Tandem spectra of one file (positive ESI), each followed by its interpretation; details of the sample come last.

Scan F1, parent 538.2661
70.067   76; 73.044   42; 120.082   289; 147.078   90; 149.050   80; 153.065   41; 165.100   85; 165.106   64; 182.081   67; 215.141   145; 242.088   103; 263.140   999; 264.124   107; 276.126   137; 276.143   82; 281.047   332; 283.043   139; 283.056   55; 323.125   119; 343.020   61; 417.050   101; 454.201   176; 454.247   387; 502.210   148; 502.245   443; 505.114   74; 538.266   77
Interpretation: Tentative composition C28H36N5O6+. Retention time: 13.0 min.
Fragment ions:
- 120.082 C8H10N+
- 153.065 C7H9N2O2+
- 182.081 C9H12NO3+
- 215.141 C13H17N3+•
- 242.088 C8H12N5O4+
- 263.140 C14H19N2O3+
- 276.126 C18H16N2O+•
- 323.125 C15H19N2O6+
- 454.201 C27H26N4O3+•
- 502.245 C28H32N5O4+
- 538.266 C28H36N5O6+ (precursor)

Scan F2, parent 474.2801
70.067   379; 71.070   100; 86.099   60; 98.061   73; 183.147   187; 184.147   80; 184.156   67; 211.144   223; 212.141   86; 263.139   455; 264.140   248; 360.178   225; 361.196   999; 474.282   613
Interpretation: Tentative composition C25H37N4O5+. The selected precursor is its M+1 isotope peak. Retention time: 13.4 min.

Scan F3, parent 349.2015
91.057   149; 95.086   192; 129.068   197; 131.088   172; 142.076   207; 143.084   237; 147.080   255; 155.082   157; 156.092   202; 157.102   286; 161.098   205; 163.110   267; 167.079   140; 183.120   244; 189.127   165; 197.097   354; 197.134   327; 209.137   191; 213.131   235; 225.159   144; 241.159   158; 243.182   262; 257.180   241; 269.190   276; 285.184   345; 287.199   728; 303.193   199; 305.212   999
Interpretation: Tentative composition C20H29O5+. Retention time: 13.1 min.

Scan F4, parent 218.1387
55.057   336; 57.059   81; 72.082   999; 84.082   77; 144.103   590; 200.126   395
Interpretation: Tentative composition C10H20NO4+. The call may need more than this one scan. Retention time: 13.4 min.

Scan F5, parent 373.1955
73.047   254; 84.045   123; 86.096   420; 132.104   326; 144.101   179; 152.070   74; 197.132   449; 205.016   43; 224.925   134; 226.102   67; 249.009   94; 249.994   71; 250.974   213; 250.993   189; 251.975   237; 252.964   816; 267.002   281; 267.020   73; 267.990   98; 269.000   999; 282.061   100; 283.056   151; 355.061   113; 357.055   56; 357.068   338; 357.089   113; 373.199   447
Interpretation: Small ions: 86.096 C5H12N+, 84.045 C4H6NO+. Often a marker: 86.096 (leucine or isoleucine immonium); isomers are possible. Retention time: 13.0 min.

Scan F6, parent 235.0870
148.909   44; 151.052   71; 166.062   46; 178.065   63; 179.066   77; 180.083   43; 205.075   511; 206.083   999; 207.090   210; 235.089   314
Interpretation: Candidate ion formulas, none certain: C15H11N2O+ (score 0.68, explains 39%). The first would be C15H10N2O as [M+H]+. Under C15H11N2O+: fragment formulas: 205.075 C14H9N2+, 178.065 C13H8N+. Retention time: 13.4 min.

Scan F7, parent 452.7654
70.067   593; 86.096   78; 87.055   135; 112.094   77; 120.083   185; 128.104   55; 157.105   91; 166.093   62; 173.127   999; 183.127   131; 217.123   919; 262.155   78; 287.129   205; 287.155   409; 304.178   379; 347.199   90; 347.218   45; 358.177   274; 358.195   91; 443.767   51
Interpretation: Small ions: 87.055 C3H7N2O+, 86.096 C5H12N+. Retention time: 13.2 min.

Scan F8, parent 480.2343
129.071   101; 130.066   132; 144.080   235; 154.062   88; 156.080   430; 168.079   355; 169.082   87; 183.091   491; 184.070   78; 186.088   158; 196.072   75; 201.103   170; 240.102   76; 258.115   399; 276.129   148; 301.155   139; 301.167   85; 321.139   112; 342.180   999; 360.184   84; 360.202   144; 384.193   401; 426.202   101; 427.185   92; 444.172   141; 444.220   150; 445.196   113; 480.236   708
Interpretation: Losses from the precursor: 3 H2O to 426.202. Small ions: 130.066 C9H8N+. Retention time: 13.1 min.

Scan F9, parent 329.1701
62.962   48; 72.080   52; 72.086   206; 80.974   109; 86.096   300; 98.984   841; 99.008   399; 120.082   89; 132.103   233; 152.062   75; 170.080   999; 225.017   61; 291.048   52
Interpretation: Small ions: 99.008 C4H3O3+, 86.096 C5H12N+. Often a marker: 86.096 (leucine or isoleucine immonium); isomers are possible. Retention time: 13.2 min.

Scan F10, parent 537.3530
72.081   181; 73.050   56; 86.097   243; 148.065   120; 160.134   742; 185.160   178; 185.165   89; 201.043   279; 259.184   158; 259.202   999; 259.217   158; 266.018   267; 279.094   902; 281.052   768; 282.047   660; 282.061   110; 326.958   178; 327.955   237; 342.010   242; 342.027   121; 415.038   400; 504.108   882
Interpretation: Small ions: 160.134 C8H18NO2+, 86.097 C5H12N+, 72.081 C4H10N+. Often a marker: 86.097 (leucine or isoleucine immonium); isomers are possible. Retention time: 13.3 min.

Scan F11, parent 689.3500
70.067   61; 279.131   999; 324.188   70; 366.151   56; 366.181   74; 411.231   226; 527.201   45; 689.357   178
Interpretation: Tentative composition C33H49N6O10+. Retention time: 13.0 min.
Structure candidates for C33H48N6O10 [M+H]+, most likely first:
- CCC(C)C(NC(=O)C1CCCN1C(=O)C(CCC(=O)O)NC(=O)C(C)N)C(=O)N1CCCC1C(=O)NC(Cc1ccc(O)cc1)C(=O)O, p=12%
- CC(C)C(N)C(=O)NC(CCC(=O)O)C(=O)N1CCCC1C(=O)NC(C)(C)C(=O)N1CCCC1C(=O)NC(Cc1ccc(O)cc1)C(=O)O, p=4%
- not listed, p=84%
Fragment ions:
- 279.131 C9H19N4O6+
- 324.188 C11H26N5O6+
- 366.181 C21H24N3O3+
- 527.201 C27H31N2O9+
- 689.357 C33H49N6O10+ (precursor)

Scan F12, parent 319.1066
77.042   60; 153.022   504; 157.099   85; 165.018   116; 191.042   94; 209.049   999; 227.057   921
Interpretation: Candidate ion formulas, none certain: C11H19N4O5S+ (score 0.17, explains 90%). Retention time: 13.1 min.

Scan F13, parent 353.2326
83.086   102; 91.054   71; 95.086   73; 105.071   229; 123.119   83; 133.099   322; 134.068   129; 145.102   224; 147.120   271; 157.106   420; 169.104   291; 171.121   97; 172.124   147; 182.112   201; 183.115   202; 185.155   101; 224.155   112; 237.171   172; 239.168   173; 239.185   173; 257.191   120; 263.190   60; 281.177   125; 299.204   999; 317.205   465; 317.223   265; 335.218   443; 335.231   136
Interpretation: Tentative composition C20H33O5+. Retention time: 13.3 min.

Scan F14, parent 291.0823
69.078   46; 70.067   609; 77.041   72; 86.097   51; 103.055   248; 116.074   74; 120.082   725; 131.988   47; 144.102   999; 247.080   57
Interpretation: Small ions: 120.082 C8H10N+, 86.097 C5H12N+. Often a marker: 120.082 (phenylalanine immonium); isomers are possible. Retention time: 13.4 min.

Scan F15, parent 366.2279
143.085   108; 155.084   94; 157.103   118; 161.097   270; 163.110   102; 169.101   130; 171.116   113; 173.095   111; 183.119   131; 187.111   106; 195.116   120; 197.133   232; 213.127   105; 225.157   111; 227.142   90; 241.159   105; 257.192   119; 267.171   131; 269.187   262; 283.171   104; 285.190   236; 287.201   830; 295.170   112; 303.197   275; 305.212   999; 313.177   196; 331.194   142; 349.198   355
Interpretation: C20H32NO5+; most likely C20H28O5 as [M+NH4]+. No structure assigned. Retention time: 13.1 min.
Fragment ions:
- 143.085 C11H11+
- 161.097 C11H13O+
- 169.101 C13H13+
- 197.133 C15H17+
- 241.159 C17H21O+
- 283.171 C19H23O2+
- 287.201 C19H27O2+
- 295.170 C20H23O2+
- 303.197 C19H27O3+
- 305.212 C19H29O3+

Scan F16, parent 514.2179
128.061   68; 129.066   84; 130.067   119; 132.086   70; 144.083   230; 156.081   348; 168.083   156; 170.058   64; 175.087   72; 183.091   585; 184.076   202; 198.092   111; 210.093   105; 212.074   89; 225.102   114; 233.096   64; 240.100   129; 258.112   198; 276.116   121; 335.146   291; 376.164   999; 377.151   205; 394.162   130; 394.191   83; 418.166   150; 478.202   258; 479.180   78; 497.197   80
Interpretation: Small ions: 156.081 C11H10N+, 129.066 C5H9N2O2+. Retention time: 13.3 min.

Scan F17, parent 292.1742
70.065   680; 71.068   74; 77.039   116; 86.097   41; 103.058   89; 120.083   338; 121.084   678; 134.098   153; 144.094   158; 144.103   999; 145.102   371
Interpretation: Small ions: 145.102 C11H13+, 77.039 C6H5+, 70.065 C4H8N+. Often a marker: 70.065 (proline immonium); isomers are possible. Retention time: 13.4 min.

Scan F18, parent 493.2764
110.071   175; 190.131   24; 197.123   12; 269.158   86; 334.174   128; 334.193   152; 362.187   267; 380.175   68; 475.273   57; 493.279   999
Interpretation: Tentative composition C23H37N6O6+. Retention time: 13.2 min.
Structure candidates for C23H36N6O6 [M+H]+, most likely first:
- CCC(C)C(NC(=O)C(Cc1cnc[nH]1)NC(=O)C(CC(C)C)NC(=O)C1CCC(=O)N1)C(=O)O (in silico), p=12%
- not listed, p=88%
Fragment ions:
- 110.071 C5H8N3+
- 190.131 C6H16N5O2+
- 269.158 C7H21N6O5+
- 334.174 C12H24N5O6+
- 334.193 C21H24N3O+
- 362.187 C22H24N3O2+
- 493.279 C23H37N6O6+ (precursor)

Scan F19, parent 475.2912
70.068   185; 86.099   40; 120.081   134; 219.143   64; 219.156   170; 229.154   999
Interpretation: Ion formula C25H39N4O5+; adduct and structure open. This scan alone may not settle the call. Retention time: 13.2 min.
Fragment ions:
- 120.081 C8H10N+
- 229.154 C11H21N2O3+

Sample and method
Source given for the study: vinegar
Instrument: Agilent 5977B,  TripleTOF5600
Material: commercial vinegar
Dataset: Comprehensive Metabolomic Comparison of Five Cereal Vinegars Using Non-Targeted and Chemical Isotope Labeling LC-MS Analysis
